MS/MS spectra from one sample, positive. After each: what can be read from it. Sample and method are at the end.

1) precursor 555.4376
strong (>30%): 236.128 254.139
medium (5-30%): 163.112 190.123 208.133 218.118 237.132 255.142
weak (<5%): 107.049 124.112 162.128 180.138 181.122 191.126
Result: Best ion formula, uncertain: C31H59N2O6+. RT 5.9 min.

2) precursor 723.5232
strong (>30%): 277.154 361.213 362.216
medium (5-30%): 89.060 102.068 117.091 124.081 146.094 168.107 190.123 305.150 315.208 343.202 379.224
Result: By mass alone: 89.060 C4H9O2+. Possible markers: 89.060 (polyethylene glycol unit). RT 5.9 min.

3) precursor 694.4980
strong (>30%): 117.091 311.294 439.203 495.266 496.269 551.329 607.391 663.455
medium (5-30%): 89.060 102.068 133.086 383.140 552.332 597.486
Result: Mass differences fit CH5N to 663.455. By mass alone: 89.060 C4H9O2+. Possible markers: 89.060 (polyethylene glycol unit). RT 5.9 min.

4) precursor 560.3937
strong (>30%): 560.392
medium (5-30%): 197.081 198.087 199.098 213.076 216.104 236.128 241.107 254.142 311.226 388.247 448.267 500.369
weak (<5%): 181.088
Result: C31H55NNaO6+; most likely C31H55NO6 as [M+Na]+. No structure assigned. This scan alone may not settle the call. RT 5.9 min.

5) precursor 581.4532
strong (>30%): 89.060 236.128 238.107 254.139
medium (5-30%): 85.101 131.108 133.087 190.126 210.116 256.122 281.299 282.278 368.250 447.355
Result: By mass alone: 89.060 C4H9O2+, 85.101 C6H13+. Possible markers: 89.060 (polyethylene glycol unit). RT 5.9 min.

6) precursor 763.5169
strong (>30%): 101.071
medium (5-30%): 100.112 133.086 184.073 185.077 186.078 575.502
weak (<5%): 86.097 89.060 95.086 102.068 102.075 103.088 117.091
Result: By mass alone: 101.071 C4H9N2O+, 100.112 C6H14N+. RT 5.9 min.

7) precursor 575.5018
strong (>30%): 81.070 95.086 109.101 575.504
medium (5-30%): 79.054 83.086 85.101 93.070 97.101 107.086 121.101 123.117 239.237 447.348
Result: By mass alone: 109.101 C8H13+, 95.086 C7H11+, 81.070 C6H9+. Ranked ion formulas (unconfirmed): C37H67O4+ (score 0.48, explains 94%). RT 5.9 min.

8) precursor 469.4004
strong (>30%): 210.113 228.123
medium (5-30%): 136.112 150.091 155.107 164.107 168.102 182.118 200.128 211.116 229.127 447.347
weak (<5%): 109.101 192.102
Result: By mass alone: 136.112 C9H14N+. Ranked ion formulas (unconfirmed): C27H53N2O4+ (score 0.45, explains 82%). RT 6.0 min.

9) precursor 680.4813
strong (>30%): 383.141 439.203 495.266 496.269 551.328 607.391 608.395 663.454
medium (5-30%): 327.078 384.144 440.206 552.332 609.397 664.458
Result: Mass differences fit NH3 to 663.454. [M+NH4]+ of C42H63O4P, probably Tris(2,4-di-tert-butylphenyl)phosphate, CC(C)(C)c1ccc(OP(=O)(Oc2ccc(C(C)(C)C)cc2C(C)(C)C)Oc2ccc(C(C)(C)C)cc2C(C)(C)C)c(C(C)(C)C)c1. RT 6.0 min.
Ranked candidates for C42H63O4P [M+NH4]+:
- Tris(2,4-di-tert-butylphenyl)phosphate, CC(C)(C)c1ccc(OP(=O)(Oc2ccc(C(C)(C)C)cc2C(C)(C)C)Oc2ccc(C(C)(C)C)cc2C(C)(C)C)c(C(C)(C)C)c1 0.85
- not listed 0.15

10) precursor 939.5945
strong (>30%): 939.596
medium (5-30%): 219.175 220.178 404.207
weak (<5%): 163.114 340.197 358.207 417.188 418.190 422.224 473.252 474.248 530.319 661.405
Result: C56H84NaO10+; most likely C56H84O10 as [M+Na]+. No structure assigned. RT 6.0 min.
Ranked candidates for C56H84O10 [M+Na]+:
- CC(C)(C)c1cc(CCC(=O)OCC(CO)(COC(=O)CCc2cc(C(C)(C)C)c(O)c(C(C)(C)C)c2)COC(=O)CCc2cc(C(C)(C)C)c(O)c(C(C)(C)C)c2)cc(C(C)(C)C)c1O 0.50
- not listed 0.50

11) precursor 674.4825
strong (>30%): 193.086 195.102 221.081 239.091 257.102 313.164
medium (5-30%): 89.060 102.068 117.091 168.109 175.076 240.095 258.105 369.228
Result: By mass alone: 89.060 C4H9O2+. RT 6.0 min.

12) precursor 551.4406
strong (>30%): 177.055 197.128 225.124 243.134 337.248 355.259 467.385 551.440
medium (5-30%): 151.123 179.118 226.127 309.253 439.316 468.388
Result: Best ion formula, uncertain: C32H59N2O5+. This scan alone may not settle the call. RT 6.0 min.

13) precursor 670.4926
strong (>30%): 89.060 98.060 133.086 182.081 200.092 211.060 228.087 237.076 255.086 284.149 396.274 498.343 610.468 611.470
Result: Mass differences fit C2H4O2 to 610.468. By mass alone: 89.060 C4H9O2+. Possible markers: 89.060 (polyethylene glycol unit). RT 6.0 min.

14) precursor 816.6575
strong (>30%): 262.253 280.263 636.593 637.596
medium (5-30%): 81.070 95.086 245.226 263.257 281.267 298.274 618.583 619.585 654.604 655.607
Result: Mass differences fit C6H10O5 to 654.604, C6H12O6 to 636.593. C46H90NO10+; most likely C46H89NO10 as [M+H]+. No structure assigned. RT 6.0 min.

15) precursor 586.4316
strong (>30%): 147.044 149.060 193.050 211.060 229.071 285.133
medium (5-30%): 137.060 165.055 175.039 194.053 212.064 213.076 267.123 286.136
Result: C32H60NO8+; most likely C32H56O8 as [M+NH4]+. No structure assigned. RT 6.1 min.

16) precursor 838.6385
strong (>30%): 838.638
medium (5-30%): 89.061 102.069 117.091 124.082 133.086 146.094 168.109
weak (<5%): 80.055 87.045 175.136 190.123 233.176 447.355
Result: By mass alone: 89.061 C4H9O2+, 87.045 C4H7O2+. Possible markers: 89.061 (polyethylene glycol unit). RT 6.1 min.

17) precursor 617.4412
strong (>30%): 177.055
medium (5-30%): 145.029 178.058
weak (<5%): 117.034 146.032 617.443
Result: Tentatively COc1cc(C=CC(=O)OCC2COC(=O)CCCCCCCCCCCCCCCCCCCCCCCO2)ccc1O or a related isomer (C37H60O7, [M+H]+). RT 6.1 min.
Ranked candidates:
- COc1cc(C=CC(=O)OCC2COC(=O)CCCCCCCCCCCCCCCCCCCCCCCO2)ccc1O as [M+H]+ 0.32
- COc1cc(C=CC(=O)OCCCCCCCCCCCCCCCCCCCCCCCC(=O)OCC(O)CO)ccc1O as [M+H-H2O]+ 0.09
- not listed 0.59

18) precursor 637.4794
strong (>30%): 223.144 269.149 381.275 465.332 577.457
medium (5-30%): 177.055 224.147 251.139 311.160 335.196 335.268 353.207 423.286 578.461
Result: Mass differences fit C2H4O2 to 577.457. RT 6.1 min.

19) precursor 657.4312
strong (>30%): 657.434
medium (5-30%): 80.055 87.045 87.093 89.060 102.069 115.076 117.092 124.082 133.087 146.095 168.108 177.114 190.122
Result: By mass alone: 115.076 C6H11O2+, 89.060 C4H9O2+, 87.045 C4H7O2+. Possible markers: 89.060 (polyethylene glycol unit). RT 6.1 min.

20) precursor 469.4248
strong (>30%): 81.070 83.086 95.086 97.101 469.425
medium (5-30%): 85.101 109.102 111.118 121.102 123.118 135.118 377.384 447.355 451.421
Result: Probably MG 26:1, C29H56O4, as [M+H]+. This scan alone may not settle the call. RT 6.1 min.

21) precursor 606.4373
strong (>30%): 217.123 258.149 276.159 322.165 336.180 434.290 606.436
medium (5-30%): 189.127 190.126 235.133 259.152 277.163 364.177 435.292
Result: Not annotated. RT 6.1 min.

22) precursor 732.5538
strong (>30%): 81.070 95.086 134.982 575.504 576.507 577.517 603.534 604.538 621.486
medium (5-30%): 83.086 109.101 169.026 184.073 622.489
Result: C40H79NO8P+; most likely C40H78NO8P as [M+H]+. No structure assigned. RT 6.1 min.
Ranked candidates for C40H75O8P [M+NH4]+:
- CCCCCC=CCC=CCCCCCCCC(=O)OC(COC(=O)CCCCCCCCCCCCCCC)COP(=O)(O)OCCC 0.10
- CCCCCC=CCC=CCCCCCCCCCC(=O)OC(COC(=O)CCCCCCCCCCCCCCC)COP(=O)(O)OC 0.04
- CCCCCCCCC=CCCCCCCCC(=O)OCC(COP(=O)(O)OC)OC(=O)CCCCCCCC=CCCCCCCCC 0.04
- not listed 0.82

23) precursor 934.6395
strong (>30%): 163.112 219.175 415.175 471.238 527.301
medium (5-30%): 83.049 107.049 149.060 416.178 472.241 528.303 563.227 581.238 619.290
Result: [M+NH4]+ of C56H84O10, probably CC(C)(C)c1cc(CCC(=O)OCC(CO)(COC(=O)CCc2cc(C(C)(C)C)c(O)c(C(C)(C)C)c2)COC(=O)CCc2cc(C(C)(C)C)c(O)c(C(C)(C)C)c2)cc(C(C)(C)C)c1O. RT 6.1 min.
Ranked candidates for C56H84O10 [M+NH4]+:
- CC(C)(C)c1cc(CCC(=O)OCC(CO)(COC(=O)CCc2cc(C(C)(C)C)c(O)c(C(C)(C)C)c2)COC(=O)CCc2cc(C(C)(C)C)c(O)c(C(C)(C)C)c2)cc(C(C)(C)C)c1O 0.74
- not listed 0.26

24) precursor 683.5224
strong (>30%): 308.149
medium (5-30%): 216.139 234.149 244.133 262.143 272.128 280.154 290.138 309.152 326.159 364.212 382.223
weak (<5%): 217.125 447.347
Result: Best ion formula, uncertain: C38H71N2O8+. RT 6.1 min.

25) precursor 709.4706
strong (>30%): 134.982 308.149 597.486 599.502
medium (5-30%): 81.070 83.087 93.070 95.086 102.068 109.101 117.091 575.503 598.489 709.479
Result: By mass alone: 109.101 C8H13+, 95.086 C7H11+, 81.070 C6H9+. RT 6.1 min.

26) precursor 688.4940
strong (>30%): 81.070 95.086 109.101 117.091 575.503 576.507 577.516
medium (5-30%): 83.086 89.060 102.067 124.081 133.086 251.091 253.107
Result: Best ion formula, uncertain: C37H71NO8P+. This scan alone may not settle the call. RT 6.1 min.

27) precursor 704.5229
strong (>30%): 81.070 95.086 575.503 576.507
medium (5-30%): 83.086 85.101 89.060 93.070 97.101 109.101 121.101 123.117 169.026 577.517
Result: C38H75NO8P+; most likely C38H71O8P as [M+NH4]+. No structure assigned. RT 6.2 min.
Ranked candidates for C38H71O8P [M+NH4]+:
- CCCCCC=CCC=CCCCCCCCC(=O)OC(COC(=O)CCCCCCCCCCCCCCC)COP(=O)(O)OC 0.30
- CCCCCC=CCC=CCCCCCCCC(=O)OCC(COP(=O)(O)OC)OC(=O)CCCCCCCCCCCCCCC (in silico) 0.04
- not listed 0.66

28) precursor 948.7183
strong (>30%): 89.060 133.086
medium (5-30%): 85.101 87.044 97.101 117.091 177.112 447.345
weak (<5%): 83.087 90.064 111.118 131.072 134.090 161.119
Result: C48H102NO16+; most likely C48H98O16 as [M+NH4]+. No structure assigned. RT 6.2 min.
Ranked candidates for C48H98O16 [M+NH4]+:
- CCCCCCCCCCCCCCCCCCOCCOCCOCCOCCOCCOCCOCCOCCOCCOCCOCCOCCOCCOCCOCCO 0.48
- not listed 0.52

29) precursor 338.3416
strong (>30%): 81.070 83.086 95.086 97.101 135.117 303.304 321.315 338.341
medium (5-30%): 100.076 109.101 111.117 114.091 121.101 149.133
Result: Mass differences fit NH3 to 321.315, H2O + NH3 to 303.304. C22H44NO+; most likely C22H43NO as [M+H]+. No structure assigned. RT 6.2 min.

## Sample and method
Species: Zea mays
MS platform: Q-Exactive
Preparation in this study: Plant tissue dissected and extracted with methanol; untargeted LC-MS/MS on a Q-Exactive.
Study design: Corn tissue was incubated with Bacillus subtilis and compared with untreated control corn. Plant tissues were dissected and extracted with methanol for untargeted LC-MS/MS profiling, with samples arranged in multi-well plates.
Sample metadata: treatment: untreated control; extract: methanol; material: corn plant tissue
Data set: Corn-Bacillus Interaction V
Tags: Metabolomics, LC-MS/MS, Corn, Plant Microbe interaction
